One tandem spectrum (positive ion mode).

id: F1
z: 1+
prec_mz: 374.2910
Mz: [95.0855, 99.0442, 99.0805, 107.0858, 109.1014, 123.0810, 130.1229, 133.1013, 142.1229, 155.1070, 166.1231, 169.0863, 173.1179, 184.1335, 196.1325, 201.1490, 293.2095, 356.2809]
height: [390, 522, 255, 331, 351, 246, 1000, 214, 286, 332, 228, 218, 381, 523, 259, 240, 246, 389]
ann: ["C7H11+", "C5H7O2+", "C6H11O+", "C8H11+", "C8H13+", null, "C7H16NO+", null, "C8H16NO+", "C9H15O2+", "C10H16NO+", "C9H13O3+", "C9H17O3+", "C10H18NO2+", "C11H18NO2+", "C11H21O3+", null, "C20H38NO4+"]
Annotation: Tentative composition C20H40NO5+. This scan alone may not settle the call. Eluted at 254 s.

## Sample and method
MS platform: Q Exactive
Study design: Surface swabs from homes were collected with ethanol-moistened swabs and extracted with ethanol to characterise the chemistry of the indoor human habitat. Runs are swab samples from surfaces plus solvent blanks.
Run type: blank
Study: Homechem LCMS data
